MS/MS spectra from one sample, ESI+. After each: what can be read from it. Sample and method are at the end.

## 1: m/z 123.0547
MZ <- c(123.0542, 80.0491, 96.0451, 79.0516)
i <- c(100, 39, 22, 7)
[M+H]+ of C6H6N2O, probably Nicotinamide, NC(=O)c1cccnc1. Likely class: Pyridines and derivatives. This scan alone may not settle the call. RT = 366 s.
Peak formulas, by exact mass: m/z 80.0491 C5H6N+ loss of HNCO | m/z 96.0451 C5H6NO+ loss of HCN | m/z 123.0542 C6H7N2O+ (precursor)
Possible structures for C6H6N2O [M+H]+ (probability): 85% Nicotinamide, NC(=O)c1cccnc1 | 4% Isonicotinamide, NC(=O)c1ccncc1 | 11% something else

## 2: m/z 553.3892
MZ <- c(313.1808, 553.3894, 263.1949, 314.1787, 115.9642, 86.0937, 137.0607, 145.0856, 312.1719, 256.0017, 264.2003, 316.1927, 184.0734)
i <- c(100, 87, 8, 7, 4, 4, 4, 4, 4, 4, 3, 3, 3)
Best ion formula, uncertain: C30H58NaO5S+. RT = 335 s.
Peak formulas, by exact mass: m/z 137.0607 C5H13O2S+ | m/z 263.1949 C15H28NaO2+ | m/z 553.3894 C30H58NaO5S+ (precursor)
Possible structures for C30H58O5S [M+Na]+ (probability): 37% Didodecyl 3,3'-sulphinylbispropionate, CCCCCCCCCCCCOC(=O)CC[S+]([O-])CCC(=O)OCCCCCCCCCCCC | 63% something else

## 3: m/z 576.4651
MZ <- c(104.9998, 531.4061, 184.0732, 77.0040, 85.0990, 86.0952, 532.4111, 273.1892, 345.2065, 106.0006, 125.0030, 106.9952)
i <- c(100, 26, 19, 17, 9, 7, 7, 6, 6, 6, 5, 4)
Best ion formula, uncertain: C32H66NO5S+. RT = 339 s.
Peak formulas, by exact mass: m/z 77.0040 C2H5OS+ | m/z 85.0990 C6H13+ | m/z 104.9998 C3H5O2S+ | m/z 273.1892 C15H29O2S+ | m/z 531.4061 C30H59O5S+ loss of C2H7N
Possible structures for C32H62O5S [M+NH4]+ (probability): 10% CCCCCCCCCCCCCCOC(=O)CCS(=O)CCC(=O)OCCCCCCCCCCCC (in silico) | 90% something else

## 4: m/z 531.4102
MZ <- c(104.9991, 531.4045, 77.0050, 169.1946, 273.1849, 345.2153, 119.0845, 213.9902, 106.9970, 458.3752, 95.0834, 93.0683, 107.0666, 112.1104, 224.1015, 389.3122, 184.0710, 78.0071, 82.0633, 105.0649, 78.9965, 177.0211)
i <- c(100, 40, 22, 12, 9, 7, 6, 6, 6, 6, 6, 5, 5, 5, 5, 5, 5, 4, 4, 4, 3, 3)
Ion C30H59O5S+, likely [M+H]+ of C30H58O5S; structure open. This scan alone may not settle the call. RT = 333 s.
Peak formulas, by exact mass: m/z 77.0050 C2H5OS+ | m/z 93.0683 C7H9+ | m/z 95.0834 C7H11+ | m/z 104.9991 C3H5O2S+ | m/z 106.9970 C2H3O5+ | m/z 119.0845 C9H11+ | m/z 169.1946 C12H25+ | m/z 531.4045 C30H59O5S+ (precursor)
Possible structures for C30H58O5S [M+H]+ (probability): 19% Didodecyl 3,3'-sulphinylbispropionate, CCCCCCCCCCCCOC(=O)CC[S+]([O-])CCC(=O)OCCCCCCCCCCCC | 4% CCCCCCCCCCCCOC(=O)CCSCC(O)C(=O)OCCCCCCCCCCCC | 77% something else

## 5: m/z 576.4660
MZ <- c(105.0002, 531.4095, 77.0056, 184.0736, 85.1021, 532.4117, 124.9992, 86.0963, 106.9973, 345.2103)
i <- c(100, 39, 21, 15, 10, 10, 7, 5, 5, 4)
Best ion formula, uncertain: C32H66NO5S+. RT = 337 s.
Peak formulas, by exact mass: m/z 77.0056 C2H5OS+ | m/z 85.1021 C6H13+ | m/z 105.0002 C3H5O2S+ | m/z 106.9973 C2H3O5+ | m/z 531.4095 C30H59O5S+ loss of C2H7N
Possible structures for C32H62O5S [M+NH4]+ (probability): 10% CCCCCCCCCCCCCCOC(=O)CCS(=O)CCC(=O)OCCCCCCCCCCCC (in silico) | 90% something else

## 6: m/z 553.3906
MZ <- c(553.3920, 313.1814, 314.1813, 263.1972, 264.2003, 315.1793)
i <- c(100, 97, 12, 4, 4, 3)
Best ion formula, uncertain: C30H58NaO5S+. RT = 336 s.
Possible structures for C30H58O5S [M+Na]+ (probability): 37% Didodecyl 3,3'-sulphinylbispropionate, CCCCCCCCCCCCOC(=O)CC[S+]([O-])CCC(=O)OCCCCCCCCCCCC | 63% something else

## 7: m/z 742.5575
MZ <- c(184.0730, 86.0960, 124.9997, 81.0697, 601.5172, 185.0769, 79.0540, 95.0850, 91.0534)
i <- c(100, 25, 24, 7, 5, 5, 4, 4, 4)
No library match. Formula: undetermined. Small ions: 86.0960 C5H12N+, 81.0697 C6H9+. RT = 361 s

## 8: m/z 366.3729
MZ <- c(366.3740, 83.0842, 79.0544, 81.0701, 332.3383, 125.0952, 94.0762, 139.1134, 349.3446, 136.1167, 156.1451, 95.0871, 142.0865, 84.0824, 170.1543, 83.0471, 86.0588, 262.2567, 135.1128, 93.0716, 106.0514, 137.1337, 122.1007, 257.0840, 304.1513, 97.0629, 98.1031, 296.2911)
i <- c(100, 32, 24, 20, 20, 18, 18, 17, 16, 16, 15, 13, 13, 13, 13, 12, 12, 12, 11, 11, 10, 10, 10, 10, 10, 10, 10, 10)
Best ion formula, uncertain: C24H48NO+. RT = 319 s

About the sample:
Sample origin: Mus musculus
MS platform: maXis
Sample: health: chronic Trypanosoma cruzi infection (Chagas disease); material: heart tissue
Data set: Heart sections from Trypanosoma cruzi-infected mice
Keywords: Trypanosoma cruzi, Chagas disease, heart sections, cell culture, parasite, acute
